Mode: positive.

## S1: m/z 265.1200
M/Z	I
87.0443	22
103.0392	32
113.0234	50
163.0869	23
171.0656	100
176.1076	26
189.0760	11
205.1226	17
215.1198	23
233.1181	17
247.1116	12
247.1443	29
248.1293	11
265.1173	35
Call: By mass alone: 113.0234 C5H5O3+, 103.0392 C4H7O3+, 87.0443 C4H7O2+. Candidate ion formulas, none certain: C11H22O5P+ 0.51. If right, neutral C11H21O5P, [M+H]+. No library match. Eluted at 3.7 min.

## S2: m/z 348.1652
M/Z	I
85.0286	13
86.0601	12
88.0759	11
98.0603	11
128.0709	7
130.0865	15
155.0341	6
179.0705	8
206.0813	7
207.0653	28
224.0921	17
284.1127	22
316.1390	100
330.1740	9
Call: Likely formula C15H25NO8 ([M+H]+, ion C15H26NO8+). Confidence 0.70. Eluted at 3.6 min.
Peaks:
85.0286 = C4H5O2+
86.0601 = C4H8NO+
88.0759 = C4H10NO+
98.0603 = C5H8NO+
128.0709 = C6H10NO2+
130.0865 = C6H12NO2+
155.0341 = C7H7O4+
179.0705 = C10H11O3+
284.1127 = C13H18NO6+
316.1390 = C14H22NO7+

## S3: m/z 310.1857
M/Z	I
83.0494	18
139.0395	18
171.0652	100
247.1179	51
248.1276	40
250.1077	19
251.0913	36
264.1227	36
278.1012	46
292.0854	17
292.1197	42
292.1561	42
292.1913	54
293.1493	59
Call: By mass alone: 83.0494 C5H7O+. No confident formula. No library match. Eluted at 3.5 min.

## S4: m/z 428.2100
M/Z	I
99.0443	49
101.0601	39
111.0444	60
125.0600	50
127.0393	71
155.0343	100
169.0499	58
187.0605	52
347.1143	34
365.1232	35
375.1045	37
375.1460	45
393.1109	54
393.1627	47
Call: By mass alone: 169.0499 C8H9O4+, 155.0343 C7H7O4+, 127.0393 C6H7O3+, 125.0600 C7H9O2+, 111.0444 C6H7O2+, 101.0601 C5H9O2+, 99.0443 C5H7O2+. Candidate ion formulas, none certain: C21H34NO6S+ 0.09. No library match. Eluted at 3.9 min.

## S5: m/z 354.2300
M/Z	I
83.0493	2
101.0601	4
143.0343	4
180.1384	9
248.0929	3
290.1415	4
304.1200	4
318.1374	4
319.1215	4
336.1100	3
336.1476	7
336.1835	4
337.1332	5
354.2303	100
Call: By mass alone: 101.0601 C5H9O2+, 83.0493 C5H7O+. No confident formula. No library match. Eluted at 3.9 min.

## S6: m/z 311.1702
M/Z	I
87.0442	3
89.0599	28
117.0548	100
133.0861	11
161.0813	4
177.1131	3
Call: Tentatively COC(=O)COCCOCCOCCOCCOCCO (C13H26O8, [M+H]+). Class: Carboxylic acids and derivatives. Confidence 0.64. Eluted at 3.7 min.
Peaks:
89.0599 = C4H9O2+
117.0548 = C5H9O3+
133.0861 = C6H13O3+
Candidates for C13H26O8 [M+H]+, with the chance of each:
COC(=O)COCCOCCOCCOCCOCCO 0.64
something else 0.36

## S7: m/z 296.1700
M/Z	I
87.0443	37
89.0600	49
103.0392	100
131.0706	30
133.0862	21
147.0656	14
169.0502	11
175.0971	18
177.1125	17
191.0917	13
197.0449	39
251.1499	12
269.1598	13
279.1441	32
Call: Tentative composition C12H26NO7+. Confidence 0.52. Eluted at 3.6 min.
Peaks:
87.0443 = C4H7O2+
89.0600 = C4H9O2+
103.0392 = C4H7O3+
131.0706 = C6H11O3+
133.0862 = C6H13O3+
147.0656 = C6H11O4+
175.0971 = C8H15O4+
177.1125 = C8H17O4+
191.0917 = C8H15O5+
251.1499 = C11H23O6+
269.1598 = C11H25O7+
279.1441 = C12H23O7+
Candidates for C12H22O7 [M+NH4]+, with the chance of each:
1,4,7,10,13,16-hexaoxacyclooctadecan-2-one, O=C1COCCOCCOCCOCCOCCO1 0.10
something else 0.90

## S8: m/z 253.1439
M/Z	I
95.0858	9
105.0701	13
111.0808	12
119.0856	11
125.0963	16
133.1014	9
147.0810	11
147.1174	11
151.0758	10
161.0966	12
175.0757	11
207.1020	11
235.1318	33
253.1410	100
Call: Mass differences fit C2H6O to 207.1020. By mass alone: 147.1174 C11H15+, 133.1014 C10H13+, 125.0963 C8H13O+, 119.0856 C9H11+, 111.0808 C7H11O+, 105.0701 C8H9+, 95.0858 C7H11+. No confident formula. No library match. Eluted at 3.9 min.

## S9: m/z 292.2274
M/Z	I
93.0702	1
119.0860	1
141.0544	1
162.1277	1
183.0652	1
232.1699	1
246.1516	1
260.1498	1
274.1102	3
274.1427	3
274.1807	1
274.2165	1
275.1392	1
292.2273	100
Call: Tentative composition C18H30NO2+. Eluted at 3.8 min.

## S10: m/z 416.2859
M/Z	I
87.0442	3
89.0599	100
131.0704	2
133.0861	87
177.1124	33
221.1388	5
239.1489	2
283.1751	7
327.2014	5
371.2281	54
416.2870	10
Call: Likely formula C18H38O9 ([M+NH4]+, ion C18H42NO9+). Class: Organooxygen compounds. Confidence 0.84. Eluted at 3.6 min.
Peaks:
89.0599 = C4H9O2+
133.0861 = C6H13O3+
177.1124 = C8H17O4+
221.1388 = C10H21O5+
283.1751 = C12H27O7+
327.2014 = C14H31O8+
371.2281 = C16H35O9+
416.2870 = C18H42NO9+ (precursor)
Candidates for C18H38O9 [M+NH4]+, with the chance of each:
3,6,9,12,15,18,21,24-octaoxahexacosan-1-ol, CCOCCOCCOCCOCCOCCOCCOCCOCCO 0.41
something else 0.59

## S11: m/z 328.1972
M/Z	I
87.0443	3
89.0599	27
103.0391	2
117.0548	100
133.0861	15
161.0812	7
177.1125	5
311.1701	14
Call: [M+NH4]+ of C13H26O8, probably COC(=O)COCCOCCOCCOCCOCCO. Class: Carboxylic acids and derivatives. Confidence 0.73. Eluted at 3.7 min.
Peaks:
89.0599 = C4H9O2+
117.0548 = C5H9O3+
133.0861 = C6H13O3+
161.0812 = C7H13O4+
177.1125 = C8H17O4+
311.1701 = C13H27O8+
Candidates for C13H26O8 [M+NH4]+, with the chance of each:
COC(=O)COCCOCCOCCOCCOCCO 0.73
something else 0.27

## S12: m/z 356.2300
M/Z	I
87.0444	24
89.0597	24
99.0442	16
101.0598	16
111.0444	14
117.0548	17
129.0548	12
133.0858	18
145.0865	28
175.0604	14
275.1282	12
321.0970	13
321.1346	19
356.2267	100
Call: Likely formula C15H30O8 ([M+NH4]+, ion C15H34NO8+). This scan alone may not settle the call. Confidence 0.80. Eluted at 3.8 min.
Peaks:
87.0444 = C4H7O2+
89.0597 = C4H9O2+
99.0442 = C5H7O2+
101.0598 = C5H9O2+
111.0444 = C6H7O2+
117.0548 = C5H9O3+
129.0548 = C6H9O3+
133.0858 = C6H13O3+
145.0865 = C7H13O3+
175.0604 = C7H11O5+
356.2267 = C15H34NO8+ (precursor)

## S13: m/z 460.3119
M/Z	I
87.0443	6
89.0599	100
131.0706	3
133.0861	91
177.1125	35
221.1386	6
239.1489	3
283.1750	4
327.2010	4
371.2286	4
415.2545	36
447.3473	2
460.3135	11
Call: Tentatively PEG-10EO, CCOCCOCCOCCOCCOCCOCCOCCOCCOCCO (C20H42O10, [M+NH4]+). Class: Organooxygen compounds. Confidence 0.55. Eluted at 3.8 min.
Peaks:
87.0443 = C4H7O2+
89.0599 = C4H9O2+
133.0861 = C6H13O3+
177.1125 = C8H17O4+
221.1386 = C10H21O5+
283.1750 = C12H27O7+
327.2010 = C14H31O8+
371.2286 = C16H35O9+
415.2545 = C18H39O10+
460.3135 = C20H46NO10+ (precursor)
Candidates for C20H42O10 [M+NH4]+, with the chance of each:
PEG-10EO, CCOCCOCCOCCOCCOCCOCCOCCOCCOCCO 0.55
something else 0.45

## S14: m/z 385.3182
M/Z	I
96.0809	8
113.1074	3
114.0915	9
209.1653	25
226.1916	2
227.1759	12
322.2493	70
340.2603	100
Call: Mass differences fit C2H7N to 340.2603. Candidate ion formulas, none certain: C20H41N4O3+ 0.69. If right, neutral C20H40N4O3, [M+H]+. Under C20H41N4O3+: assigned ions: 340.2603 C18H34N3O3+, 322.2493 C18H32N3O2+, 227.1759 C12H23N2O2+, 209.1653 C12H21N2O+, 114.0915 C6H12NO+, 96.0809 C6H10N+. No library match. Eluted at 3.7 min.

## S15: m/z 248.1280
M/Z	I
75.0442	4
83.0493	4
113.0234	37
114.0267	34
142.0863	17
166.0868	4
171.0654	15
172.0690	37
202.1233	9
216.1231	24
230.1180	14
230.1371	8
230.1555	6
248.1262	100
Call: Tentative composition C14H18NO3+. Eluted at 3.5 min.

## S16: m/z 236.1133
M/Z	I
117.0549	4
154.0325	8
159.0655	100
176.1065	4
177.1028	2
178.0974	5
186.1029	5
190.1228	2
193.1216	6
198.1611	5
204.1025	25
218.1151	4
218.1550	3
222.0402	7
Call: Tentatively triacetin, CC(=O)OCC(COC(C)=O)OC(C)=O or a related isomer (C9H14O6, [M+NH4]+). Confidence 0.61. Eluted at 3.9 min.
Peaks:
159.0655 = C7H11O4+
Candidates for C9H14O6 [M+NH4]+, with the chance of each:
triacetin, CC(=O)OCC(COC(C)=O)OC(C)=O 0.44
dimethyl 3-acetyloxypentanedioate, COC(=O)CC(CC(=O)OC)OC(C)=O 0.04
something else 0.52

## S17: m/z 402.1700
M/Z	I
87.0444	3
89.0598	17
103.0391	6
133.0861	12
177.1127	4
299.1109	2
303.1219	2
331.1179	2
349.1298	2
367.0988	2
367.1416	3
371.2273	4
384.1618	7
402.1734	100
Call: By mass alone: 133.0861 C6H13O3+, 103.0391 C4H7O3+, 89.0598 C4H9O2+, 87.0444 C4H7O2+. Possible markers: 133.0861 (polyethylene glycol unit), 89.0598 (polyethylene glycol unit). Candidate ion formulas, none certain: C22H25FNO5+ 0.12. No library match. Eluted at 3.6 min.

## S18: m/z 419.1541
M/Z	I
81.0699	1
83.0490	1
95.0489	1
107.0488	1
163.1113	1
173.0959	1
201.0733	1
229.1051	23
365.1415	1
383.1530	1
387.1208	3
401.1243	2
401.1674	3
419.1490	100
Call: By mass alone: 83.0490 C5H7O+. Candidate ion formulas, none certain: C16H28NaO11+ 0.14. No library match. Eluted at 3.9 min.

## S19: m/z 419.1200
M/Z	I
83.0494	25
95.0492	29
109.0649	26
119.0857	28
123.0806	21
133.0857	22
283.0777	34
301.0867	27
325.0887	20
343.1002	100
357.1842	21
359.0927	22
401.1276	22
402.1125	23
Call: By mass alone: 123.0806 C8H11O+, 119.0857 C9H11+, 109.0649 C7H9O+, 95.0492 C6H7O+, 83.0494 C5H7O+. No confident formula. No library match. Eluted at 3.5 min.

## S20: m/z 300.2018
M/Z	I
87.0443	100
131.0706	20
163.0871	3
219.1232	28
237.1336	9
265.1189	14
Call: Tentatively Hexaethylene glycol, OCCOCCOCCOCCOCCOCCO (C12H26O7, [M+NH4]+). Confidence 0.61. Eluted at 3.7 min.
Peaks:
87.0443 = C4H7O2+
131.0706 = C6H11O3+
219.1232 = C10H19O5+
237.1336 = C10H21O6+
Candidates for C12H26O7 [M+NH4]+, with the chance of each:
Hexaethylene glycol, OCCOCCOCCOCCOCCOCCO 0.61
something else 0.39

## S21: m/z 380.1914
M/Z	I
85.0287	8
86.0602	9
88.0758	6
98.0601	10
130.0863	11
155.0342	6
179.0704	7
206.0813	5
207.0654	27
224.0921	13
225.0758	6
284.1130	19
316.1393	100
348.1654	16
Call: Likely formula C16H29NO9 ([M+H]+, ion C16H30NO9+). Confidence 0.87. Eluted at 3.6 min.
Peaks:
85.0287 = C4H5O2+
86.0602 = C4H8NO+
88.0758 = C4H10NO+
98.0601 = C5H8NO+
130.0863 = C6H12NO2+
155.0342 = C7H7O4+
179.0704 = C10H11O3+
206.0813 = C11H12NO3+
207.0654 = C11H11O4+
284.1130 = C13H18NO6+
316.1393 = C14H22NO7+
348.1654 = C15H26NO8+

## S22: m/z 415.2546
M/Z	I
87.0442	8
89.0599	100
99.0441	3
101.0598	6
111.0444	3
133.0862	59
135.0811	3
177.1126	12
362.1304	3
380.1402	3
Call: [M+H]+ of C18H38O10, probably Nonaethylene glycol, OCCOCCOCCOCCOCCOCCOCCOCCOCCO. Class: Organooxygen compounds. Confidence 0.90. Eluted at 3.9 min.
Peaks:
87.0442 = C4H7O2+
89.0599 = C4H9O2+
101.0598 = C5H9O2+
133.0862 = C6H13O3+
177.1126 = C8H17O4+
Candidates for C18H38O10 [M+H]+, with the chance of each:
Nonaethylene glycol, OCCOCCOCCOCCOCCOCCOCCOCCOCCO 0.90
something else 0.10

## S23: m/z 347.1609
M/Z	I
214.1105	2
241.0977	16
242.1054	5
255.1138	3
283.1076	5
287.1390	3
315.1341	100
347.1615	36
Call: Tentatively COc1cc(-c2nc3c(n2O)C(=O)CC(C)(C)C3)cc(OC)c1OC or a related isomer (C18H22N2O5, [M+H]+). Confidence 0.52. Eluted at 3.8 min.
Peaks:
241.0977 = C14H13N2O2+
283.1076 = C16H15N2O3+
315.1341 = C17H19N2O4+
347.1615 = C18H23N2O5+ (precursor)

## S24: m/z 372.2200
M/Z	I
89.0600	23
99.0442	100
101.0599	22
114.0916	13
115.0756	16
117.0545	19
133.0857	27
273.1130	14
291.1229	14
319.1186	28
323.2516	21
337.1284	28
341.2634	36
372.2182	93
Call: Tentative composition C22H30NO4+. Confidence 0.60. Eluted at 3.7 min.
Peaks:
99.0442 = C5H7O2+
101.0599 = C5H9O2+
114.0916 = C6H12NO+
115.0756 = C6H11O2+
117.0545 = C5H9O3+
273.1130 = C16H17O4+
372.2182 = C22H30NO4+ (precursor)

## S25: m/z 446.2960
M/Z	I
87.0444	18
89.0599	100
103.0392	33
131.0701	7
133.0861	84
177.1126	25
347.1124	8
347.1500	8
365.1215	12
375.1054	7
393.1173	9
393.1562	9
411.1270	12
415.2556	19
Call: Likely formula C19H40O10 ([M+NH4]+, ion C19H44NO10+). Class: Organooxygen compounds. Confidence 0.81. Eluted at 3.8 min.
Peaks:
87.0444 = C4H7O2+
89.0599 = C4H9O2+
103.0392 = C4H7O3+
131.0701 = C6H11O3+
133.0861 = C6H13O3+
177.1126 = C8H17O4+
415.2556 = C18H39O10+
Candidates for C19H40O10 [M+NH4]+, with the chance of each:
nonaethylene glycol monomethyl ether, COCCOCCOCCOCCOCCOCCOCCOCCOCCO 0.46
something else 0.54

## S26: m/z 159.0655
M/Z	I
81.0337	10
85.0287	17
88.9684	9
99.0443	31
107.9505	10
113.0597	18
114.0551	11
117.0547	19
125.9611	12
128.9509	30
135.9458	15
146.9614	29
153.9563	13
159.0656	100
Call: Ion formula C7H11O4+; adduct and structure open. May be an in-source fragment. Eluted at 3.5 min.

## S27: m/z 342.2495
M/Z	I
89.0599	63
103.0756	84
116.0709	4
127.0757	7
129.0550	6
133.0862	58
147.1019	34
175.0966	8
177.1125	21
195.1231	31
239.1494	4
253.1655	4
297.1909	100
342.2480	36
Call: Likely formula C15H32O7 ([M+NH4]+, ion C15H36NO7+). This scan alone may not settle the call. Confidence 0.74. Eluted at 3.6 min.
Peaks:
89.0599 = C4H9O2+
103.0756 = C5H11O2+
127.0757 = C7H11O2+
129.0550 = C6H9O3+
133.0862 = C6H13O3+
147.1019 = C7H15O3+
175.0966 = C8H15O4+
177.1125 = C8H17O4+
195.1231 = C8H19O5+
239.1494 = C10H23O6+
253.1655 = C11H25O6+
297.1909 = C13H29O7+
342.2480 = C15H36NO7+ (precursor)

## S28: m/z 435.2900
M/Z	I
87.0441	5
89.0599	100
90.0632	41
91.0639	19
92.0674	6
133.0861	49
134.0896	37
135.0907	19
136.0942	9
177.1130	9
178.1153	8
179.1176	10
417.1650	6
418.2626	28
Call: Mass differences fit NH3 to 418.2626. By mass alone: 133.0861 C6H13O3+, 89.0599 C4H9O2+. Possible markers: 133.0861 (polyethylene glycol unit), 89.0599 (polyethylene glycol unit). No confident formula. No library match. Eluted at 3.8 min.

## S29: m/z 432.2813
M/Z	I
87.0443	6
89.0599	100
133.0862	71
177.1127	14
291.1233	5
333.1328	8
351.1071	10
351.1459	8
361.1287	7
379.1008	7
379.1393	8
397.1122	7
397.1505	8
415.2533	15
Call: [M+NH4]+ of C18H38O10; probably Nonaethylene glycol, OCCOCCOCCOCCOCCOCCOCCOCCOCCO or a near isomer. Class: Organooxygen compounds. Confidence 0.83. Eluted at 3.9 min.
Peaks:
87.0443 = C4H7O2+
89.0599 = C4H9O2+
133.0862 = C6H13O3+
177.1127 = C8H17O4+
415.2533 = C18H39O10+
Candidates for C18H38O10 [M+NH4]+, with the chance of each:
Nonaethylene glycol, OCCOCCOCCOCCOCCOCCOCCOCCOCCO 0.46
something else 0.54

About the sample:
Source given for the study: environmental samples
Instrument: Q Exactive
Sample: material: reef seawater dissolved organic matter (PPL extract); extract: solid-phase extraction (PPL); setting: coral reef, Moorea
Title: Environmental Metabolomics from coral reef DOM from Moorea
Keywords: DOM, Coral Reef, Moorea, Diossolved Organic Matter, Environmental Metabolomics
